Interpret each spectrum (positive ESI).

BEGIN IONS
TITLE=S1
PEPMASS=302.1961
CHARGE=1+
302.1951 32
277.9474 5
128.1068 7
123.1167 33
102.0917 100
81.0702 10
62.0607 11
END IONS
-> Tentatively CC1(C)CC(OC(=O)CCC(=O)O)CC(C)(C)N1CCO (C15H27NO5, [M+H]+). (p = 0.64). It comes off at 29 s.
Assigned peaks: 62.0607: C2H8NO+; 81.0702: C6H9+; 102.0917: C5H12NO+; 123.1167: C9H15+; 128.1068: C7H14NO+; 302.1951: precursor
Candidates for C15H27NO5 [M+H]+, with the chance of each: 0.64 CC1(C)CC(OC(=O)CCC(=O)O)CC(C)(C)N1CCO; 0.05 CC1(C)CC(O)CC(C)(C)N1CCOC(=O)CCC(=O)O; 0.04 CCON1C(C)(C)CC(OC(=O)CCC(=O)O)CC1(C)C; 0.03 CC(O)N1C(C)(C)CC(OC(=O)CCC(=O)O)CC1(C)C; 0.24 something else

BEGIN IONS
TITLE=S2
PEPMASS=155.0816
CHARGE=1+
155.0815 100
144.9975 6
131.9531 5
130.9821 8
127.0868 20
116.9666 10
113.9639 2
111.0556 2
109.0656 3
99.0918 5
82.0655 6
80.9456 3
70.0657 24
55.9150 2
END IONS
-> Ion C7H11N2O2+, likely [M+H]+ of C7H10N2O2; structure open. A better scan would help confirm this. (p = 0.78). It comes off at 23 s.
Assigned peaks: 70.0657: C4H8N+ (loss of C3H3NO2); 82.0655: C5H8N+ (loss of C2H3NO2); 99.0918: C5H11N2+ (loss of C2O2); 111.0556: C5H7N2O+ (loss of C2H4O); 127.0868: C6H11N2O+ (loss of CO); 155.0815: precursor
Candidates for C7H10N2O2 [M+H]+, with the chance of each: 0.41 Cyclo-prolylglycine, O=C1NCC(=O)N2CCCC12; 0.08 3-prop-2-enylpiperazine-2,5-dione, C=CCC1NC(=O)CNC1=O; 0.05 6,7,8,8a-tetrahydro-4H-pyrrolo[1,2-a]pyrazine-1,3-dione, O=C1CN2CCCC2C(=O)N1; 0.46 something else

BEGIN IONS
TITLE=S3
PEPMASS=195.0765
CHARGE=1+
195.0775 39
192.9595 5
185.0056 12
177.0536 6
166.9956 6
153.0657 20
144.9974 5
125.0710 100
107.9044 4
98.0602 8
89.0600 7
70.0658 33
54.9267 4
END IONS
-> Tentatively O=C(O)CC1NC(=O)C2CCCN2C1=O or a related isomer (C9H12N2O4, [M+H-H2O]+). (p = 0.59). It comes off at 23 s.
Assigned peaks: 70.0658: C4H8N+; 98.0602: C5H8NO+ (loss of C4H3NO2); 125.0710: C6H9N2O+ (loss of C3H2O2); 153.0657: C7H9N2O2+ (loss of C2H2O); 195.0775: precursor
Candidates for C9H12N2O4 [M+H-H2O]+, with the chance of each: 0.59 O=C(O)CC1NC(=O)C2CCCN2C1=O; 0.41 something else

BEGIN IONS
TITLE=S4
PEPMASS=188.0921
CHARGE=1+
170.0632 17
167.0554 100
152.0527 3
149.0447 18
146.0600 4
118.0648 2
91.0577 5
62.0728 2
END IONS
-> Likely siloxane background ion. (p = 0.95). It comes off at 29 s.

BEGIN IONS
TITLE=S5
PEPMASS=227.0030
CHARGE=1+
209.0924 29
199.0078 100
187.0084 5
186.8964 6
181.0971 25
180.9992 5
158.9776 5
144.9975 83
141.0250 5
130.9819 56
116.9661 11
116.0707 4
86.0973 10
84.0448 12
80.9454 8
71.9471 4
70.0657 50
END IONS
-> Mass differences fit CO to 199.0078. No formula scored well. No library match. It comes off at 24 s.

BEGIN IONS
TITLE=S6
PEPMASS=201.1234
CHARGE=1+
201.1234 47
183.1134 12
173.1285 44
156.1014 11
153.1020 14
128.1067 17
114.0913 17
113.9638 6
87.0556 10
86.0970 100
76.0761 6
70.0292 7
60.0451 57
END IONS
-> Ion C9H17N2O3+, likely [M+H]+ of C9H16N2O3; structure open. Likely class: Carboxylic acids and derivatives. (p = 0.90). It comes off at 28 s.
Assigned peaks: 60.0451: C2H6NO+; 70.0292: C3H4NO+; 76.0761: C3H10NO+; 86.0970: C5H12N+; 87.0556: C3H7N2O+; 114.0913: C6H12NO+ (loss of C3H5NO2); 128.1067: C7H14NO+ (loss of C2H3NO2); 153.1020: C8H13N2O+ (loss of CH4O2); 173.1285: C8H17N2O2+ (loss of CO); 183.1134: C9H15N2O2+ (loss of H2O); 201.1234: precursor
Candidates, with the chance of each: 0.30 CC(C)CC1N=C(O)C(CO)N=C1O as [M+H]+; 0.14 Cyclo-(Ile-Ser), CCC(C)C1NC(=O)C(CO)NC1=O as [M+H]+; 0.05 Serylleucine, CC(C)CC(NC(=O)C(N)CO)C(=O)O as [M+H-H2O]+; 0.51 something else

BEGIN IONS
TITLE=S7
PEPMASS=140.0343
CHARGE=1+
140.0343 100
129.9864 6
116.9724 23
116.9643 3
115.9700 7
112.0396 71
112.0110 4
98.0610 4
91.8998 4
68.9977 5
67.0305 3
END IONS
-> Best ion formula, uncertain: C6H6NO3+. (p = 0.87). It comes off at 22 s.
Assigned peaks: 68.9977: C3HO2+ (loss of C3H5NO); 112.0396: C5H6NO2+ (loss of CO); 140.0343: precursor

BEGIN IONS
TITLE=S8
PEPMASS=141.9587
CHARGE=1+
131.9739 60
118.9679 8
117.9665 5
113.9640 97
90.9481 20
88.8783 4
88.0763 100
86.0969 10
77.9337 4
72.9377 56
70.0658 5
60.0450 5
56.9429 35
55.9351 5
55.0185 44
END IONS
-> Likely iron adduct ion: FeC3H4NO2+. (p = 0.92). It comes off at 34 s.

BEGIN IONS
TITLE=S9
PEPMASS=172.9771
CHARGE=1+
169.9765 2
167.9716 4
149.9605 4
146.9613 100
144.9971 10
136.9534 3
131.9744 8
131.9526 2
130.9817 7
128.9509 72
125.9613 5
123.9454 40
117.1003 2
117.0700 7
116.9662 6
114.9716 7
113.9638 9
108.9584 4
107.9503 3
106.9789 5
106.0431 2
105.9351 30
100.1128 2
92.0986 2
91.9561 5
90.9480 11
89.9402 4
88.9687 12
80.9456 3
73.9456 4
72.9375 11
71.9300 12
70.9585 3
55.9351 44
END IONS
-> Likely inorganic or metal-containing ion. (p = 0.80). It comes off at 29 s.

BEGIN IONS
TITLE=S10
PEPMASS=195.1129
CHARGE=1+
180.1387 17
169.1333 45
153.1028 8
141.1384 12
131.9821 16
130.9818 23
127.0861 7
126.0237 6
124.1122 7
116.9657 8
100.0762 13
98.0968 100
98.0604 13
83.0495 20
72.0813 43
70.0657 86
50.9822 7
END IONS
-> Best ion formula, uncertain: C10H15N2O2+. (p = 0.85). It comes off at 33 s.
Assigned peaks: 70.0657: C4H8N+; 72.0813: C4H10N+; 83.0495: C5H7O+; 98.0604: C5H8NO+ (loss of C5H7NO); 98.0968: C6H12N+ (loss of C4H3NO2); 100.0762: C5H10NO+ (loss of C5H5NO); 124.1122: C8H14N+ (loss of C2HNO2); 127.0861: C6H11N2O+ (loss of C4H4O); 153.1028: C8H13N2O+ (loss of C2H2O)

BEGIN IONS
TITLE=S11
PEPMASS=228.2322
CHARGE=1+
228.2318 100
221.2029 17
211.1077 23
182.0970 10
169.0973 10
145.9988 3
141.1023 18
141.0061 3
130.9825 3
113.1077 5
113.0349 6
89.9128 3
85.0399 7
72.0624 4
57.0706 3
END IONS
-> Best ion formula, uncertain: C14H30NO+. A better scan would help confirm this. It comes off at 26 s.

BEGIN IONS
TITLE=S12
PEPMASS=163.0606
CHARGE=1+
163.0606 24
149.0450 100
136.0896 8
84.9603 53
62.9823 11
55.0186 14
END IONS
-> Best ion formula, uncertain: C6H11O5+. (p = 0.51). It comes off at 23 s.
Assigned peaks: 55.0186: C3H3O+; 149.0450: C5H9O5+ (loss of CH2); 163.0606: precursor

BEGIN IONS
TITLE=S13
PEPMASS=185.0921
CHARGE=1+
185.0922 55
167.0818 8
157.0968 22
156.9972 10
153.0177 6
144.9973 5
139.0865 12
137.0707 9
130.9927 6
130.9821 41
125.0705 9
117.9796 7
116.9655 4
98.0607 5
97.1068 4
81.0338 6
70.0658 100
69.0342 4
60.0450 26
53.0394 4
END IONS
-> Ion C8H13N2O3+, likely [M+H]+ of C8H12N2O3; structure open. Likely class: Carboxylic acids and derivatives. (p = 0.84). It comes off at 22 s.
Assigned peaks: 60.0450: C2H6NO+; 69.0342: C4H5O+; 70.0658: C4H8N+; 81.0338: C5H5O+; 98.0607: C5H8NO+ (loss of C3H5NO2); 125.0705: C6H9N2O+ (loss of C2H4O2); 137.0707: C7H9N2O+ (loss of CH4O2); 139.0865: C7H11N2O+ (loss of CH2O2); 157.0968: C7H13N2O2+ (loss of CO); 167.0818: C8H11N2O2+ (loss of H2O); 185.0922: precursor
Candidates for C8H12N2O3 [M+H]+, with the chance of each: 0.45 O=C1NC(CO)C(=O)N2CCCC12; 0.55 something else

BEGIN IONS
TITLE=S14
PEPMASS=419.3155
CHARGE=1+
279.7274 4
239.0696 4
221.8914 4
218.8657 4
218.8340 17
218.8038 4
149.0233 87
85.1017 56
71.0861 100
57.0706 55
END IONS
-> Ion C26H43O4+, likely [M+H]+ of C26H42O4; structure open. Likely class: Benzene and substituted derivatives. (p = 0.97). It comes off at 36 s.
Assigned peaks: 57.0706: C4H9+; 71.0861: C5H11+; 85.1017: C6H13+; 149.0233: C8H5O3+
Candidates for C26H42O4 [M+H]+, with the chance of each: 0.30 Diisononyl phthalate, CC(C)CCCCCCOC(=O)c1ccccc1C(=O)OCCCCCCC(C)C; 0.05 Bis(3,5,5-trimethylhexyl) phthalate, CC(CCOC(=O)c1ccccc1C(=O)OCCC(C)CC(C)(C)C)CC(C)(C)C; 0.03 bis(2,4-dimethylheptyl) benzene-1,2-dicarboxylate, CCCC(C)CC(C)COC(=O)c1ccccc1C(=O)OCC(C)CC(C)CCC; 0.62 something else

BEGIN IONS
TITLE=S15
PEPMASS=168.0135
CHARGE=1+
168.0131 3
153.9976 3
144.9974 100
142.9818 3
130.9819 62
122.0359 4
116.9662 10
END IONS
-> Likely inorganic or metal-containing ion. A better scan would help confirm this. (p = 0.78). It comes off at 30 s.

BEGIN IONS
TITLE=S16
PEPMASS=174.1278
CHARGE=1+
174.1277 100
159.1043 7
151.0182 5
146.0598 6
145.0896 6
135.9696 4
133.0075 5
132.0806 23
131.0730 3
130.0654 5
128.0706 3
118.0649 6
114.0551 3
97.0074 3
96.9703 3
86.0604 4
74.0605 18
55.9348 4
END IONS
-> Ion C12H16N+, likely [M+H]+ of C12H15N; structure open. It comes off at 22 s.

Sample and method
Organisms in the study include: Botrytis cinerea, Bacillus subtilis
MS platform: Q Exactive HF
Study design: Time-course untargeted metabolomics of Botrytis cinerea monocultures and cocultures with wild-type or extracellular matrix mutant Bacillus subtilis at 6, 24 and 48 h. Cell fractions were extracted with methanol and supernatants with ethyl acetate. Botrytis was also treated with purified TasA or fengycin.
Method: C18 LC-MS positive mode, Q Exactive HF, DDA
Project: Botrytis-Bacillus - Interaction
MassIVE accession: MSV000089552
